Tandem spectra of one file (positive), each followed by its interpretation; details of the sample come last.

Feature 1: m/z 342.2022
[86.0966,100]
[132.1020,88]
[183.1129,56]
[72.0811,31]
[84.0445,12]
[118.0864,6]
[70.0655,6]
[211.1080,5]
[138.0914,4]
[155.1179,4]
C16H28N3O5+; most likely C16H27N3O5 as [M+H]+. No structure assigned. Observed at 295 s.
Annotated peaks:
- 70.0655: C4H8N+
- 72.0811: C4H10N+
- 84.0445: C4H6NO+
- 86.0966: C5H12N+
- 118.0864: C5H12NO2+
- 132.1020: C6H14NO2+
- 138.0914: C8H12NO+
- 183.1129: C9H15N2O2+
- 211.1080: C10H15N2O3+
Structure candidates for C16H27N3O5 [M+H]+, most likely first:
- CC(C)CC(NC(=O)C(NC(=O)C1CCC(=O)N1)C(C)C)C(=O)O (in silico): 0.09
- CCC(C)C(NC(=O)C(NC(=O)C1CCC(=O)N1)C(C)C)C(=O)O (in silico): 0.04
- something else: 0.87

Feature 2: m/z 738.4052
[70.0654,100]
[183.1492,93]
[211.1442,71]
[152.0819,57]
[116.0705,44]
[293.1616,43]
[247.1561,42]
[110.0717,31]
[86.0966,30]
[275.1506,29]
C34H56N7O11+; most likely C34H55N7O11 as [M+H]+. No structure assigned. Observed at 286 s.
Annotated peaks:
- 70.0654: C4H8N+
- 86.0966: C5H12N+
- 110.0717: C5H8N3+
- 116.0705: C5H10NO2+
- 152.0819: C7H10N3O+
- 183.1492: C10H19N2O+
- 211.1442: C11H19N2O2+
- 247.1561: C13H19N4O+
- 275.1506: C14H19N4O2+
- 293.1616: C14H21N4O3+
Structure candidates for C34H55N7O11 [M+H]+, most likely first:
- CC(C)CC(NC(=O)C1CCCN1C(=O)C(CC(C)C)NC(=O)C(Cc1cnc[nH]1)NCC(=O)C(O)C(O)C(O)CO)C(=O)N1CCCC1C(=O)O (in silico): 0.13
- something else: 0.87

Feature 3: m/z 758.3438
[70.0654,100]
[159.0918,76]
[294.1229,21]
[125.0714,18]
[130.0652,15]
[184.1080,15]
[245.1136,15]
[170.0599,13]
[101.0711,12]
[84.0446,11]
Best ion formula, uncertain: C34H48N9O11+. Observed at 289 s.
Annotated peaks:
- 70.0654: C4H8N+
- 84.0446: C4H6NO+
- 101.0711: C4H9N2O+
- 125.0714: C6H9N2O+
- 130.0652: C9H8N+
- 159.0918: C10H11N2+
- 170.0599: C11H8NO+
- 184.1080: C8H14N3O2+
- 245.1136: C10H17N2O5+
- 294.1229: C17H16N3O2+

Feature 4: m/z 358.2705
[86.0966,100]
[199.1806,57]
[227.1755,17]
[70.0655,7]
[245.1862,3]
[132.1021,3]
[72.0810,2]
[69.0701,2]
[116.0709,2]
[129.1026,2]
C18H36N3O4+; most likely C18H35N3O4 as [M+H]+. No structure assigned. Observed at 283 s.
Annotated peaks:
- 70.0655: C4H8N+
- 86.0966: C5H12N+
- 199.1806: C11H23N2O+
- 227.1755: C12H23N2O2+
Structure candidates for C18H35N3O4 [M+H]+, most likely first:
- Leu-leu-leu, CC(C)CC(N)C(=O)NC(CC(C)C)C(=O)NC(CC(C)C)C(=O)O: 0.15
- Ile-Ile-Ile, CCC(C)C(N)C(=O)NC(C(=O)NC(C(=O)O)C(C)CC)C(C)CC: 0.04
- something else: 0.81

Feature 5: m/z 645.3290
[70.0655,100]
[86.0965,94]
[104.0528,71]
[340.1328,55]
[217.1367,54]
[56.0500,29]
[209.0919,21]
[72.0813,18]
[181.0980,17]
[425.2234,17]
Best ion formula, uncertain: C28H49N6O9S+. Observed at 280 s.
Annotated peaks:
- 56.0500: C3H6N+
- 70.0655: C4H8N+
- 72.0813: C4H10N+
- 86.0965: C5H12N+
- 104.0528: C4H10NS+
- 181.0980: C9H13N2O2+
- 209.0919: C10H13N2O3+
- 217.1367: C10H21N2OS+
Structure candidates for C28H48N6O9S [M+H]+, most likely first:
- CCC(C)C(NC(=O)C(CCSC)NC(=O)C1CCCN1C(=O)C(N)CCC(=O)O)C(=O)NCC(=O)NC(C(=O)O)C(C)C: 0.19
- something else: 0.81

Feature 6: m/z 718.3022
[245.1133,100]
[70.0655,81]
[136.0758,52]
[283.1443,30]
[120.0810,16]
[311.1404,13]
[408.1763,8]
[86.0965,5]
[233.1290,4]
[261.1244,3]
Small ions: 136.0758 C8H10NO+, 120.0810 C8H10N+, 70.0655 C4H8N+. Possible markers: 136.0758 (tyrosine immonium), 120.0810 (phenylalanine immonium), 70.0655 (proline immonium). Observed at 282 s.

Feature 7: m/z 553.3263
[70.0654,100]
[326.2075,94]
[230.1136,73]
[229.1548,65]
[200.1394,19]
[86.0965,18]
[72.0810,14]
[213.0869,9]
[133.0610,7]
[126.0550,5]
Small ions: 126.0550 C6H8NO2+, 86.0965 C5H12N+, 72.0810 C4H10N+, 70.0654 C4H8N+. Possible markers: 86.0965 (leucine or isoleucine immonium), 70.0654 (proline immonium). Observed at 280 s.

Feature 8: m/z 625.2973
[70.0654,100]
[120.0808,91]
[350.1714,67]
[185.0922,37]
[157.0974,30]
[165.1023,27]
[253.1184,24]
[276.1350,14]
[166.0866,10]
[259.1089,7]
[M+H]+ of C31H40N6O8; a weak lead is NC(=O)CCC(NC(=O)C(N)Cc1ccccc1)C(=O)N1CCCC1C(=O)NC(CO)C(=O)NC(Cc1ccccc1)C(=O)O or something close to it. Observed at 285 s.
Annotated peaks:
- 70.0654: C4H8N+
- 120.0808: C8H10N+
- 157.0974: C7H13N2O2+
- 165.1023: C9H13N2O+
- 166.0866: C9H12NO2+
- 185.0922: C8H13N2O3+
- 253.1184: C12H17N2O4+
- 276.1350: C14H18N3O3+
- 350.1714: C17H24N3O5+
Structure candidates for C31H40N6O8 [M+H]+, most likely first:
- NC(=O)CCC(NC(=O)C(N)Cc1ccccc1)C(=O)N1CCCC1C(=O)NC(CO)C(=O)NC(Cc1ccccc1)C(=O)O: 0.62
- something else: 0.38

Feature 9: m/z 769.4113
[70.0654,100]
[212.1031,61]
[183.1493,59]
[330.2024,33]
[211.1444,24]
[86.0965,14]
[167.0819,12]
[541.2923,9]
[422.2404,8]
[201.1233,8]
C34H57N8O12+; most likely C34H56N8O12 as [M+H]+. No structure assigned. Observed at 282 s.
Annotated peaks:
- 70.0654: C4H8N+
- 86.0965: C5H12N+
- 167.0819: C8H11N2O2+
- 183.1493: C10H19N2O+
- 201.1233: C9H17N2O3+
- 211.1444: C11H19N2O2+
- 212.1031: C9H14N3O3+
- 330.2024: C15H28N3O5+

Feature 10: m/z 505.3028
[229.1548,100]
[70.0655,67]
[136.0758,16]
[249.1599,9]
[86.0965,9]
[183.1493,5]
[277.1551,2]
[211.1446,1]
[M+H]+ of C26H40N4O6; a weak lead is CCC(C)C(NC(=O)C1CCCN1C(=O)C(NC(=O)C(N)Cc1ccc(O)cc1)C(C)CC)C(=O)O or something close to it. Observed at 280 s.
Annotated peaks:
- 70.0655: C4H8N+
- 86.0965: C5H12N+
- 136.0758: C8H10NO+
- 183.1493: C10H19N2O+
- 229.1548: C11H21N2O3+
- 249.1599: C14H21N2O2+

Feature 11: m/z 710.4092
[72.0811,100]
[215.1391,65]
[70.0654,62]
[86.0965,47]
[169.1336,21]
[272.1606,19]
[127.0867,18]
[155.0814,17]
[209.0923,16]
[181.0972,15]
Likely CC(C)CC(NC(=O)C(NC(=O)C1CCCN1C(=O)C(N)CCC(=O)O)C(C)C)C(=O)NCC(=O)N1CCCC1C(=O)NC(C(=O)O)C(C)C or a close isomer (C33H55N7O10, [M+H]+). Observed at 287 s.
Annotated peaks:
- 70.0654: C4H8N+
- 72.0811: C4H10N+
- 86.0965: C5H12N+
- 127.0867: C6H11N2O+
- 155.0814: C7H11N2O2+
- 169.1336: C9H17N2O+
- 181.0972: C9H13N2O2+
- 209.0923: C10H13N2O3+
- 215.1391: C10H19N2O3+
- 272.1606: C12H22N3O4+
Structure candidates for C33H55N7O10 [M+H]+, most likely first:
- CC(C)CC(NC(=O)C(NC(=O)C1CCCN1C(=O)C(N)CCC(=O)O)C(C)C)C(=O)NCC(=O)N1CCCC1C(=O)NC(C(=O)O)C(C)C: 0.74
- something else: 0.26

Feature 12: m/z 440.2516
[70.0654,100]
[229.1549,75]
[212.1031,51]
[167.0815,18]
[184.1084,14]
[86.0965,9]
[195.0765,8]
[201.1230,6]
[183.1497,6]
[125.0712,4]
Best ion formula, uncertain: C20H34N5O6+. This scan alone may not settle the call. Observed at 289 s.
Annotated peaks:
- 70.0654: C4H8N+
- 86.0965: C5H12N+
- 125.0712: C6H9N2O+
- 167.0815: C8H11N2O2+
- 183.1497: C10H19N2O+
- 184.1084: C8H14N3O2+
- 195.0765: C9H11N2O3+
- 201.1230: C9H17N2O3+
- 212.1031: C9H14N3O3+
- 229.1549: C11H21N2O3+

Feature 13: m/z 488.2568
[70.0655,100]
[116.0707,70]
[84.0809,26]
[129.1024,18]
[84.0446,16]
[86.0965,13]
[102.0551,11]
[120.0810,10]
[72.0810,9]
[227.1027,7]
Small ions: 129.1024 C6H13N2O+, 120.0810 C8H10N+, 116.0707 C5H10NO2+, 102.0551 C4H8NO2+, 86.0965 C5H12N+, 84.0809 C5H10N+, 84.0446 C4H6NO+, 72.0810 C4H10N+, 70.0655 C4H8N+. Possible markers: 84.0809 (lysine or pipecolate immonium), 84.0446 (glutamate or glutamine fragment), 70.0655 (proline immonium). Observed at 284 s.

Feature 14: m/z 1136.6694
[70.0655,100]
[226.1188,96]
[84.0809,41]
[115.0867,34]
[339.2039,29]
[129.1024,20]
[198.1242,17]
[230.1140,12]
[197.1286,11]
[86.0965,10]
Small ions: 129.1024 C6H13N2O+, 115.0867 C5H11N2O+, 86.0965 C5H12N+, 84.0809 C5H10N+, 70.0655 C4H8N+. Possible markers: 84.0809 (lysine or pipecolate immonium), 70.0655 (proline immonium). Observed at 284 s.

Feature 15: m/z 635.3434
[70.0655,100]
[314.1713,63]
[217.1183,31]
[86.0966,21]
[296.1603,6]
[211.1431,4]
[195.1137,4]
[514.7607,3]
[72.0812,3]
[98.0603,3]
C30H47N6O9+; most likely C30H46N6O9 as [M+H]+. No structure assigned. Observed at 284 s.
Annotated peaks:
- 70.0655: C4H8N+
- 86.0966: C5H12N+
- 217.1183: C9H17N2O4+
- 296.1603: C14H22N3O4+
- 314.1713: C14H24N3O5+
Structure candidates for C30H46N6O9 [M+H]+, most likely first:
- CC(C)CC(NC(=O)C1CCCN1C(=O)C1CCC(=O)N1)C(=O)N1CCCC1C(=O)N1CCCC1C(=O)NC(C(=O)O)C(C)O (in silico): 0.12
- something else: 0.88

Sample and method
MS platform: Q Exactive
Preparation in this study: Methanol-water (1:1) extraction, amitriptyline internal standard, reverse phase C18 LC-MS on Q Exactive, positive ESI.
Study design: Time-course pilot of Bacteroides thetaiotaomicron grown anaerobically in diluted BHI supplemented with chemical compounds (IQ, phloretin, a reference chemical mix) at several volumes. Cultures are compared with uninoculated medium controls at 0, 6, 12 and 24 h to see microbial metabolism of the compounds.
Sample: medium: diluted BHI; treatment: IQ; time: 24 h; setting: anaerobic; method: C18 reverse phase, positive ESI, Q Exactive; run type: medium control; extract: methanol-water (1:1)
Dataset: Bacteroides thetaiotaomicron
Keywords: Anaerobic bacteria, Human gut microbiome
